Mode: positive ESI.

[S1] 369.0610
strong (>30%): 137.023 [C7H5O3+] 179.033 [C9H7O4+] 191.033 [C10H7O4+]
medium (5-30%): 103.016 107.053 107.094 123.044 [C7H7O2+] 124.052 124.941 135.040 138.023 141.058 152.884 162.922 172.934 180.034 190.948 192.034 203.857 221.155 226.916 228.959 282.280 317.905 322.828 341.240 357.951 359.252
weak (<5%): 179.206 230.283 266.074
Call: Tentative composition C19H13O8+. Estimated probability 0.60. It comes off at 304 s.
Candidates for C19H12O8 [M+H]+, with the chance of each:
O=c1oc2cc(O)ccc2c(O)c1Cc1c(O)c2ccc(O)cc2oc1=O 0.20
3,3'-methylenebis(4,6-dihydroxycoumarin), O=c1oc2ccc(O)cc2c(O)c1Cc1c(O)c2cc(O)ccc2oc1=O 0.19
none of these 0.61

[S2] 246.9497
strong (>30%): 138.010 [C7H5ClN+] 170.964 171.972 [C7H4Cl2N+] 172.963 173.968 176.004
medium (5-30%): 94.995 [C5H3S+] 99.010 102.036 117.908 125.001 128.061 134.012 135.993 140.004 147.002 147.185 147.983 151.953 154.007 [C7H5ClNO+] 161.970 164.001 165.010 166.791 166.960 168.977 170.849 174.974 177.001 178.011 183.982 191.983 203.945 [C7H4Cl2NS+] 205.939 210.966 246.949 [C8H5Cl2N2OS+ precursor]
Call: Tentative composition C8H5Cl2N2OS+. Estimated probability 0.60. It comes off at 294 s.
Candidates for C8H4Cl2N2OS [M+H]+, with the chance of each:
5-(2,4-dichlorophenyl)-3H-1,3,4-oxadiazole-2-thione, S=c1[nH]nc(-c2ccc(Cl)cc2Cl)o1 0.29
4-(2,6-dichlorophenyl)-1,2,5-thiadiazol-3-one, Oc1nsnc1-c1c(Cl)cccc1Cl 0.04
none of these 0.67

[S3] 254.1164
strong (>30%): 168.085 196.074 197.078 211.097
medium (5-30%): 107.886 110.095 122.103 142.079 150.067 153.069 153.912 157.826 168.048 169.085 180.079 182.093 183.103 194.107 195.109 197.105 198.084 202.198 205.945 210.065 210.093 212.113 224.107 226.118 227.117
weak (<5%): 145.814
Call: Tentative composition C16H16NO2+. Some main peaks are unassigned, so the spectrum may be mixed. It comes off at 314 s.

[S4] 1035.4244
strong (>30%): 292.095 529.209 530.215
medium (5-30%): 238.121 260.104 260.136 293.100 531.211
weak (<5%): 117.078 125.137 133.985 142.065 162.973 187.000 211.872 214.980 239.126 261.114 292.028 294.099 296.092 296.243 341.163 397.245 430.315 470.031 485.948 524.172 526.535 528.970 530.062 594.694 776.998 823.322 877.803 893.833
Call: Composition C64H60N4NaO8+; not identified further. Some main peaks are unassigned, so the spectrum may be mixed. It comes off at 352 s.

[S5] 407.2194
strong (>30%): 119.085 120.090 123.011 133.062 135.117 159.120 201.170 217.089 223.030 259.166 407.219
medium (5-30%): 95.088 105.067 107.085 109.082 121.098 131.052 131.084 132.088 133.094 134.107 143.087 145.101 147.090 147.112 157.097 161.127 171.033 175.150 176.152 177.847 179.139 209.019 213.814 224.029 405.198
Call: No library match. No formula scored well. Small ions: 95.088 C7H11+. It comes off at 359 s.

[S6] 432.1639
strong (>30%): 231.053 [C9H11O7+] 246.074
medium (5-30%): 117.956 127.072 156.038 158.983 182.055 184.045 [C4H10NO7+] 197.250 198.121 200.035 [C11H6NO3+] 200.078 [C5H14NO7+] 202.050 [C11H8NO3+] 203.093 [C9H15O5+] 213.046 216.037 216.065 [C12H10NO3+] 217.074 225.121 228.033 229.077 232.056 239.970 243.056 244.062 245.112 247.082 [C10H15O7+] 258.073 259.077 275.090 [C15H15O5+] 296.873 324.160 [C20H22NO3+] 330.140 343.125 368.814 372.147 [C20H22NO6+]
Call: Tentative composition C22H26NO8+. Estimated probability 0.84. It comes off at 311 s.

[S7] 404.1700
strong (>30%): 231.053 246.074 258.072
medium (5-30%): 111.982 127.077 [C7H11O2+] 129.011 130.146 146.810 174.949 188.030 205.206 207.172 216.039 217.045 227.984 230.141 [C11H20NO4+] 232.060 [C12H10NO4+] 237.031 242.042 243.051 [C10H11O7+] 243.196 243.292 244.066 246.122 247.073 255.074 258.928 259.082 [C11H15O7+] 284.129 [C17H18NO3+] 312.126 [C18H18NO4+] 315.327 318.938 324.117 330.141 330.148
weak (<5%): 105.050
Call: Tentative composition C21H26NO7+. Likely class: Quinolines and derivatives. Estimated probability 0.83. It comes off at 306 s.

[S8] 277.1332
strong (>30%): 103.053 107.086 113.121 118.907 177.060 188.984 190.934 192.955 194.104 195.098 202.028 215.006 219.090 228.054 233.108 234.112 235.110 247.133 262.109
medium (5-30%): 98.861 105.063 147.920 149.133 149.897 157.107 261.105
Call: Tentative composition C18H17N2O+. Some main peaks are unassigned, so the spectrum may be mixed. It comes off at 348 s.

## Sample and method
Acquired on: maXis
Preparation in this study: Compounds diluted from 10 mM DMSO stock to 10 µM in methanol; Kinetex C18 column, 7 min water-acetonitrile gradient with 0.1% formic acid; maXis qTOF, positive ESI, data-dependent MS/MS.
Study design: Spectral library of NIH Natural Product Library compounds, each acquired as a single pure compound at 10 µM in methanol by LC-MS/MS. There is no biological comparison; the runs serve as reference spectra.
Sample metadata: run type: standard; method: Bruker maXis qTOF, positive ESI, C18 reversed phase LC-MS/MS; material: natural product library compound MLS000736760
Dataset: NIH Natural Products Library
